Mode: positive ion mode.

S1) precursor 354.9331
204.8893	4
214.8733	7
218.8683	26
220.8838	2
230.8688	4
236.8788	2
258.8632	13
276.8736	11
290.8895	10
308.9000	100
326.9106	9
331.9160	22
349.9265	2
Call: Reads as inorganic or metal-containing ion. Retention 541 s.

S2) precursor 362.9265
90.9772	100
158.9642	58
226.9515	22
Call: Likely salt cluster ion: C5H5O10Na6+. Retention 535 s.

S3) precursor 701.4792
131.0856	5	C10H11+
159.1170	2
173.1327	100	C13H17+
185.1326	9	C14H17+
255.2104	16	C19H27+
401.2690	15	C25H37O4+
Call: Ion C45H65O6+, likely [M+H]+ of C45H64O6; structure open. Likely class: Prenol lipids. Retention 494 s.
Candidates for C45H64O6 [M+H]+, with the chance of each: CC(C)c1ccc2c(c1)CCC1C(C)(C(=O)OCC(CO)(CO)COC(=O)C3(C)CCCC4(C)c5ccc(C(C)C)cc5CCC34)CCCC21C (49%); CC(C)c1ccc2c(c1)CCC1CC(C)(C(=O)OCC(CO)(CO)COC(=O)C3(C)CCC4(C)c5ccc(C(C)C)cc5CCC4C3)CCC21C (8%); CC(C)c1ccc2c(c1)CCC1C(C)C(C(=O)OCC(CO)(CO)COC(=O)C3(C)CCCC4(C)c5ccc(C(C)C)cc5CCC34)CCC21C (4%); other (39%)

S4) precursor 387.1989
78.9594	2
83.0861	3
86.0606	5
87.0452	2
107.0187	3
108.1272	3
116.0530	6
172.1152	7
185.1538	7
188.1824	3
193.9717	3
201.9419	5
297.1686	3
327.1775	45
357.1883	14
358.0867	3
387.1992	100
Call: Losses from the precursor: CH2O to 357.1883, C2H4O2 to 327.1775. By mass alone: 86.0606 C4H8NO+, 83.0861 C6H11+. Retention 478 s.

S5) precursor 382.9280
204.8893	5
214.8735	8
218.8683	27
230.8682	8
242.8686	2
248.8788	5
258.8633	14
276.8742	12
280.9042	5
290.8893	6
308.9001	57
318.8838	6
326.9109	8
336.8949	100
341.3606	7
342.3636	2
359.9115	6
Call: Reads as inorganic or metal-containing ion. Retention 542 s.

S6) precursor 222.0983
88.0220	3
89.0422	4
111.9683	5
116.0531	100	C5H10NS+
128.1436	5	C8H18N+
129.9793	2
139.9635	5
157.9737	4
172.1155	95	C9H18NS+
204.0876	8	C9H18NS2+
205.0908	4
222.0981	23	C9H20NOS2+ precursor
Call: Ion C9H20NOS2+, likely [M+H]+ of C9H19NOS2; structure open. Retention 508 s.
Candidates for C9H19NOS2 [M+H]+, with the chance of each: hydroxy N,N-dibutylcarbamodithioate, CCCCN(CCCC)C(=S)SO (33%); other (67%)

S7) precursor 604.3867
87.0446	38	C4H7O2+
121.0650	15	C8H9O+
163.0752	11	C10H11O2+
177.1275	100	C12H17O+
207.1017	65	C12H15O3+
219.1379	6	C14H19O2+
231.2925	2
263.1643	64	C16H23O3+
302.0422	2
307.2203	3
307.2493	4	C16H35O5+
338.8156	2
357.8431	2
475.2343	3
525.3241	2
554.6450	2
Call: Tentatively Cc1cc(CCC(=O)OCCOCCOCCOC(=O)CCc2cc(C)c(O)c(C(C)(C)C)c2)cc(C(C)(C)C)c1O (C34H50O8, [M+NH4]+). Likely class: Benzene and substituted derivatives. Retention 538 s.
Candidates for C34H50O8 [M+NH4]+, with the chance of each: Cc1cc(CCC(=O)OCCOCCOCCOC(=O)CCc2cc(C)c(O)c(C(C)(C)C)c2)cc(C(C)(C)C)c1O (66%); other (34%)

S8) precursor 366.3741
81.0706	34	C6H9+
83.0861	46	C6H11+
85.1017	13	C6H13+
93.0704	17	C7H9+
95.0861	39	C7H11+
97.0652	15	C6H9O+
97.1016	46	C7H13+
100.0761	16	C5H10NO+
107.0858	15	C8H11+
109.1017	21	C8H13+
111.0809	13	C7H11O+
111.1173	25	C8H15+
114.0916	15	C6H12NO+
121.1015	22	C9H13+
123.1170	14	C9H15+
125.0963	14	C8H13O+
125.1328	9	C9H17+
128.1070	14	C7H14NO+
135.1168	25	C10H15+
149.1324	17	C11H17+
163.1481	8	C12H19+
219.8678	10
307.2276	9
309.9001	13
331.3365	27	C24H43+
337.8954	23
349.3458	36
366.3734	100	C24H48NO+ precursor
Call: Ion C24H48NO+, likely [M+H]+ of C24H47NO; structure open. Likely class: Fatty Acyls. Retention 542 s.

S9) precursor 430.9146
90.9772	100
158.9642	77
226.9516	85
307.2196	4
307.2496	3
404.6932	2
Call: Likely salt cluster ion: C6H6O12Na7+. Retention 539 s.

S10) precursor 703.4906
105.0700	8	C8H9+
111.1172	100	C8H15+
123.1173	8	C9H15+
133.1012	98	C10H13+
147.1170	32	C11H15+
173.1328	81	C13H17+
185.1324	8	C14H17+
215.1795	17	C16H23+
255.2116	15	C19H27+
257.2269	38	C19H29+
307.1408	9
308.1736	5
371.3144	5
401.2675	23
403.2846	24	C25H39O4+
508.0091	5
616.7164	6
680.6306	5
685.4749	6
Call: Best ion formula, uncertain: C45H67O6+. This ion alone may not settle the call. Retention 523 s.

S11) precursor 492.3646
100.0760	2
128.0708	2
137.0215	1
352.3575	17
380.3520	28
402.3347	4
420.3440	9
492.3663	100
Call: By mass alone: 128.0708 C6H10NO2+, 100.0760 C5H10NO+. Retention 494 s.

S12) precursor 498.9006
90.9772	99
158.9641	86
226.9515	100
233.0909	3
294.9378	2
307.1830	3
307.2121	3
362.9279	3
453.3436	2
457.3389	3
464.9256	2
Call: Likely salt cluster ion: C7H3O10F6Na6+. Retention 536 s.

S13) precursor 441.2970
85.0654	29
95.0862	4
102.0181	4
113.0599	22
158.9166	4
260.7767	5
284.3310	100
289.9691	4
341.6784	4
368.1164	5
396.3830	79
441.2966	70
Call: By mass alone: 113.0599 C6H9O2+, 85.0654 C5H9O+. Retention 507 s.

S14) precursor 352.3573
81.0705	32	C6H9+
83.0862	47	C6H11+
85.1019	17	C6H13+
95.0859	35	C7H11+
97.0652	17	C6H9O+
97.1015	43	C7H13+
100.0762	13	C5H10NO+
107.0859	16	C8H11+
109.1015	14	C8H13+
111.0804	10	C7H11O+
111.1170	21	C8H15+
114.0914	16	C6H12NO+
121.1012	23	C9H13+
123.1171	17	C9H15+
128.1072	16	C7H14NO+
135.1169	24	C10H15+
139.1123	10	C9H15O+
142.1225	10	C8H16NO+
149.1328	25	C11H17+
163.1485	13	C12H19+
185.1540	18
204.0870	11
282.1598	27
288.0236	21
307.0869	11
317.3187	26
335.3311	40	C23H43O+
352.3576	100	C23H46NO+ precursor
Call: Ion C23H46NO+, likely [M+H]+ of C23H45NO; structure open. Retention 508 s.

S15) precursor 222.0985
86.0969	2
89.0424	5	C4H9S+
111.9684	3
116.0532	89	C5H10NS+
128.1437	5	C8H18N+
139.9637	4
172.1155	100	C9H18NS+
204.0876	9	C9H18NS2+
205.0905	3
222.0983	24	C9H20NOS2+ precursor
Call: Ion C9H20NOS2+, likely [M+H]+ of C9H19NOS2; structure open. Retention 480 s.
Candidates for C9H19NOS2 [M+H]+, with the chance of each: hydroxy N,N-dibutylcarbamodithioate, CCCCN(CCCC)C(=S)SO (33%); other (67%)

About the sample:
Acquired on: Q-Exactive
Run type: pooled QC
Project: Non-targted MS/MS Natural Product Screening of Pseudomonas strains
